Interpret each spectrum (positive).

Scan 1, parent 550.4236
{104.1070, 1000} (C5H14NO+), {550.4244, 326} (C29H61NO6P+ (precursor)), {184.0729, 202} (C5H15NO4P+), {86.0964, 180} (C5H12N+), {125.0000, 124} (C2H6O4P+), {318.0174, 45}, {497.1963, 44}, {290.9723, 41}, {60.0811, 41} (C3H10N+), {64.0065, 33}, {71.0942, 32}
Result: Probably LPC O-21:1, C29H60NO6P, as [M+H]+. (p = 0.81). Elutes at 527 s.

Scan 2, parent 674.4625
{163.1118, 1000} (C11H15O+), {267.1226, 610} (C14H19O5+), {323.1850, 604} (C18H27O5+), {107.0492, 587} (C7H7O+ hydroxybenzyl), {219.1745, 356} (C15H23O+), {149.0598, 239} (C9H9O2+), {527.2995, 221}, {83.0491, 217} (C5H7O+), {489.2510, 180} (C27H37O8+ loss of C12H27N), {71.0492, 179} (C4H7O+), {433.1833, 162}, {415.1732, 157}, {471.2382, 149}, {545.3097, 110} (C31H45O8+ loss of C8H19N), {101.0599, 84} (C5H9O2+), {161.0812, 78} (C7H13O4+), {147.0798, 64} (C10H11O+), {203.1434, 52} (C14H19O+), {121.0650, 52} (C8H9O+), {205.1230, 50} (C13H17O2+), {244.9742, 47}, {200.0803, 39}, {88.0729, 35}, {249.9487, 34}, {50.9985, 31}, {66.9502, 30}
Result: Likely CC(C)(C)c1cc(CCC(=O)OCC(CO)(CO)COC(=O)CCc2cc(C(C)(C)C)c(O)c(C(C)(C)C)c2)cc(C(C)(C)C)c1O (C39H60O8, [M+NH4]+). (p = 0.75). Elutes at 514 s.
Possible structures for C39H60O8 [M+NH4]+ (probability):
  CC(C)(C)c1cc(CCC(=O)OCC(CO)(CO)COC(=O)CCc2cc(C(C)(C)C)c(O)c(C(C)(C)C)c2)cc(C(C)(C)C)c1O, p=0.75
  none of these, p=0.25

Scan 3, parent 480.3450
{308.3311, 1000} (C21H42N+ loss of C3H9O6P), {480.3439, 571} (C24H51NO6P+ (precursor)), {326.3426, 359} (C21H44NO+ loss of C3H7O5P), {84.0808, 283} (C5H10N+), {462.3328, 175} (C24H49NO5P+ loss of H2O), {69.0699, 161} (C5H9+), {55.0545, 158} (C4H7+), {56.0497, 150} (C3H6N+), {58.0654, 122} (C3H8N+), {98.9842, 115} (H4O4P+), {155.0111, 110} (C3H8O5P+), {57.0700, 99} (C4H9+), {83.0855, 97} (C6H11+), {97.1009, 88} (C7H13+), {70.0651, 81} (C4H8N+), {67.0542, 71} (C5H7+), {81.0699, 59} (C6H9+), {114.8634, 54}, {217.8085, 54}, {192.7786, 51}, {205.2288, 51}, {62.0602, 43} (C2H8NO+), {57.0336, 42} (C3H5O+)
Result: Probably LPE O-19:1, C24H50NO6P, as [M+H]+. (p = 0.79). Elutes at 516 s.

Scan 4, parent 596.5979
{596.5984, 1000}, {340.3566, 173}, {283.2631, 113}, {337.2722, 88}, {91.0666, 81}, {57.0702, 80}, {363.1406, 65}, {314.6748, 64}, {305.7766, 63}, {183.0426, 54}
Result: Ion formula probably C38H78NO3+. Elutes at 531 s.

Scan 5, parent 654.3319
{637.3047, 1000} (C33H51O8P2+ loss of NH3), {337.0233, 625} (C11H15O8P2+), {83.0491, 562} (C5H7O+), {57.0701, 554} (C4H9+), {581.2422, 535} (C29H43O8P2+ loss of C4H11N), {147.1169, 478} (C11H15+), {393.0857, 297} (C15H23O8P2+), {525.1797, 287} (C25H35O8P2+ loss of C8H19N), {469.1171, 163} (C21H27O8P2+ loss of C12H27N), {175.0154, 105} (C6H8O4P+), {239.0466, 99} (C11H12O4P+), {141.0699, 83} (C11H9+), {227.0465, 66} (C10H12O4P+), {151.0156, 65} (C4H8O4P+), {163.0153, 61} (C5H8O4P+), {105.0699, 60} (C8H9+), {169.0759, 59}, {119.0856, 58} (C9H11+), {65.0387, 50} (C5H5+), {55.0545, 48} (C4H7+), {98.9841, 44} (H4O4P+), {159.0806, 40} (C11H11O+), {132.0934, 30}
Result: Tentatively CC(C)(C)c1ccc(OP2(=O)OCC3(CO2)COP(=O)(Oc2ccc(C(C)(C)C)cc2C(C)(C)C)OC3)c(C(C)(C)C)c1 (C33H50O8P2, [M+NH4]+). (p = 0.51). Elutes at 514 s.
Possible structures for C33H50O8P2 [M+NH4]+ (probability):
  CC(C)(C)c1ccc(OP2(=O)OCC3(CO2)COP(=O)(Oc2ccc(C(C)(C)C)cc2C(C)(C)C)OC3)c(C(C)(C)C)c1, p=0.51
  none of these, p=0.49

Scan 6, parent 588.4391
{104.1071, 1000} (C5H14NO+), {588.4384, 348} (C32H63NO6P+ (precursor)), {86.0965, 268} (C5H12N+), {184.0735, 151} (C5H15NO4P+), {125.0000, 128} (C2H6O4P+), {60.0811, 100} (C3H10N+), {71.0730, 43}
Result: A weak lead: LPC O-24:3, C32H63NO6P, [M]+. (p = 0.51). Elutes at 524 s.

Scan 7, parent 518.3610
{518.3599, 1000} (C27H53NO6P+ (precursor)), {346.3463, 641} (C24H44N+ loss of C3H9O6P), {364.3569, 617} (C24H46NO+ loss of C3H7O5P), {81.0699, 359} (C6H9+), {500.3495, 354} (C27H51NO5P+ loss of H2O), {95.0855, 310} (C7H11+), {67.0544, 284} (C5H7+), {84.0808, 203} (C5H10N+), {70.0651, 186} (C4H8N+), {55.0545, 184} (C4H7+), {98.9843, 168} (H4O4P+), {69.0699, 143} (C5H9+), {155.0105, 139} (C3H8O5P+), {56.0497, 103} (C3H6N+), {93.0700, 98} (C7H9+), {109.1012, 91} (C8H13+), {121.1012, 89} (C9H13+), {83.0854, 88} (C6H11+), {79.0542, 86} (C6H7+), {107.0855, 79} (C8H11+), {82.0651, 76} (C5H8N+), {57.0700, 75} (C4H9+), {119.0855, 61} (C9H11+), {58.0653, 61} (C3H8N+), {444.3250, 58} (C24H47NO4P+ loss of C3H6O2), {142.0267, 47} (C2H9NO4P+), {135.1165, 43} (C10H15+), {74.0600, 38} (C3H8NO+), {303.3015, 38}, {97.1013, 37} (C7H13+), {71.0856, 34} (C5H11+), {217.2368, 29}, {98.0967, 28} (C6H12N+), {214.0408, 27}, {96.0808, 26} (C6H10N+), {110.0964, 25}
Result: A weak lead: LPE O-22:3, C27H52NO6P, [M+H]+. (p = 0.89). Elutes at 515 s.

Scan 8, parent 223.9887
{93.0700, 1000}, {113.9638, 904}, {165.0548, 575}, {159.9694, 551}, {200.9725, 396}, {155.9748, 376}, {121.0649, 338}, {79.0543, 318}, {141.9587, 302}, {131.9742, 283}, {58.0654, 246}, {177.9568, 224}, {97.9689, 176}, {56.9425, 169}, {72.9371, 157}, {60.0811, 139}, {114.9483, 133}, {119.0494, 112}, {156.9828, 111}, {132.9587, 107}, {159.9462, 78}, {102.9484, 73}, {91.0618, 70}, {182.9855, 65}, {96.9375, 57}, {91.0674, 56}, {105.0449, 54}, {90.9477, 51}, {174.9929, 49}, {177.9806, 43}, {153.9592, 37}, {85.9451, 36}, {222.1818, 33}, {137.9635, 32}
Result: Likely inorganic or metal-containing ion. (p = 0.80). Elutes at 523 s.

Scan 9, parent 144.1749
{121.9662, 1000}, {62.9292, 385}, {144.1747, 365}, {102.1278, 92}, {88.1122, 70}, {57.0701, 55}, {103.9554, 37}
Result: Ion formula probably C9H22N+. Some main peaks are unassigned, so the spectrum may be mixed. Elutes at 534 s.

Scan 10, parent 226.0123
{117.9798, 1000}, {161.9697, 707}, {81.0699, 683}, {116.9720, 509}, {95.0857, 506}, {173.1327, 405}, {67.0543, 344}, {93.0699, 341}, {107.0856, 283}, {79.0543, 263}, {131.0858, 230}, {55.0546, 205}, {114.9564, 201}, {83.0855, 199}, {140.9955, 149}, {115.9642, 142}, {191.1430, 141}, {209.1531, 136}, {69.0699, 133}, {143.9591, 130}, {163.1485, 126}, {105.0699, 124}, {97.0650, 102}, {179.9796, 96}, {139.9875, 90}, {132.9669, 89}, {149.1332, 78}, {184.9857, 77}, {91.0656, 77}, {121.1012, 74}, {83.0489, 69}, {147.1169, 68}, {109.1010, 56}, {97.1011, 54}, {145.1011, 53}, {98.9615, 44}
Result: Likely inorganic or metal-containing ion. This scan alone may not settle the call. (p = 0.78). Elutes at 525 s.

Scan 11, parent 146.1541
{146.1540, 1000} (C8H20NO+ (precursor)), {123.9645, 780}, {104.1071, 666} (C5H14NO+ loss of C3H6), {100.1121, 445} (C6H14N+ loss of C2H6O), {58.0654, 434} (C3H8N+ loss of C5H12O), {86.0965, 426} (C5H12N+ loss of C3H8O), {64.9274, 264}, {90.0912, 84} (C4H12NO+ loss of C4H8), {121.9665, 81}, {122.9696, 65}, {62.0603, 61} (C2H8NO+ loss of C6H12), {62.9292, 61}, {57.0702, 55} (C4H9+ loss of C4H11NO), {105.9536, 45}, {114.1280, 44} (C7H16N+ loss of CH4O), {87.1044, 35}, {105.0698, 33}, {101.1154, 28}
Result: Likely formula C8H19NO ([M+H]+, ion C8H20NO+). (p = 0.86). Elutes at 526 s.
Possible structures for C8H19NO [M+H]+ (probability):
  CCCC[N+](C)([O-])CCC (in silico), p=0.16
  N-ethyl-N-propylpropan-1-amine oxide, CCC[N+]([O-])(CC)CCC, p=0.07
  none of these, p=0.77

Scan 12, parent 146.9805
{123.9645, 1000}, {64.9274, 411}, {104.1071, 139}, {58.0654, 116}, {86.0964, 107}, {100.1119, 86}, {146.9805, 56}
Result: Likely inorganic or metal-containing ion. This scan alone may not settle the call. (p = 0.74). Elutes at 521 s.

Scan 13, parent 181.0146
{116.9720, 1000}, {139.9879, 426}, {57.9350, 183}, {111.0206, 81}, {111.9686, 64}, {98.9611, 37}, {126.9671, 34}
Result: Likely inorganic or metal-containing ion. (p = 0.80). Elutes at 521 s.

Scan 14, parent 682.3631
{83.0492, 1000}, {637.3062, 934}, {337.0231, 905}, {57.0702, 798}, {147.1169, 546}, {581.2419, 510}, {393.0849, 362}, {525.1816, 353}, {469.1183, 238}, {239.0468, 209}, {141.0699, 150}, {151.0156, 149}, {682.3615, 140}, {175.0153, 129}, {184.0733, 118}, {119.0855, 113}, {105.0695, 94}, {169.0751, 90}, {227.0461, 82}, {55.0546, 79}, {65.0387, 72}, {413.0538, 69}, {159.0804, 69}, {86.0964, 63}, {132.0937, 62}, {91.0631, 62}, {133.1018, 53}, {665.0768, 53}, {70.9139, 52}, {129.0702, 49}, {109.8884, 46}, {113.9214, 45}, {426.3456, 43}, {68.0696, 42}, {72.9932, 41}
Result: Precursor loses C2H7N to 637.3062. Fragments with one fitting formula: 147.1169 C11H15+, 141.0699 C11H9+, 133.1018 C10H13+, 119.0855 C9H11+, 105.0695 C8H9+, 86.0964 C5H12N+, 65.0387 C5H5+, 57.0702 C4H9+, 55.0546 C4H7+. Elutes at 514 s.

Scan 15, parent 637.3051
{581.2423, 1000} (C29H43O8P2+ loss of C4H8), {83.0491, 862} (C5H7O+), {57.0702, 707} (C4H9+), {637.3046, 655} (C33H51O8P2+ (precursor)), {337.0233, 558} (C11H15O8P2+), {147.1169, 537} (C11H15+), {525.1799, 206} (C25H35O8P2+ loss of C8H16), {393.0854, 174} (C15H23O8P2+), {175.0155, 144} (C6H8O4P+), {141.0699, 132} (C11H9+), {151.0155, 113} (C4H8O4P+), {105.0699, 101} (C8H9+), {239.0467, 97} (C11H12O4P+), {55.0545, 93} (C4H7+), {65.0387, 90} (C5H5+), {119.0857, 87} (C9H11+), {469.1176, 78} (C21H27O8P2+ loss of C12H24), {227.0467, 77} (C10H12O4P+), {98.9842, 72} (H4O4P+), {169.0760, 71}, {163.0155, 69} (C5H8O4P+), {159.0804, 60} (C11H11O+), {132.0934, 56}, {129.0699, 42} (C10H9+), {133.1011, 34}, {115.0543, 34}, {117.0699, 31}
Result: Ion formula probably C33H51O8P2+. (p = 0.66). Elutes at 514 s.

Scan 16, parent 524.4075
{104.1070, 1000} (C5H14NO+), {86.0964, 331} (C5H12N+), {184.0734, 218} (C5H15NO4P+), {524.4080, 216} (C27H59NO6P+ (precursor)), {124.9998, 188} (C2H6O4P+), {60.0810, 139} (C3H10N+), {339.2888, 138}, {88.0394, 131} (C3H6NO2+), {98.9841, 129} (H4O4P+), {69.0699, 77} (C5H9+), {106.0496, 51} (C3H8NO3+), {57.0702, 50} (C4H9+), {71.0729, 48}, {81.0698, 46} (C6H9+), {55.0545, 44} (C4H7+), {95.0858, 44} (C7H11+), {155.0104, 37}, {83.0856, 32}, {71.0855, 31}, {60.0446, 30}
Result: Ion formula probably C27H59NO6P+. Class: Glycerophospholipids. This scan alone may not settle the call. (p = 0.90). Elutes at 522 s.
Possible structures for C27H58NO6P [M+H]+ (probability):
  Edelfosine, CCCCCCCCCCCCCCCCCCOCC(COP(=O)([O-])OCC[N+](C)(C)C)OC, p=0.22
  none of these, p=0.78

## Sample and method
Organism: Homo sapiens
Mass spectrometer: Q Exactive
Clinical group: cystic fibrosis
Treatment: before Trikafta
Data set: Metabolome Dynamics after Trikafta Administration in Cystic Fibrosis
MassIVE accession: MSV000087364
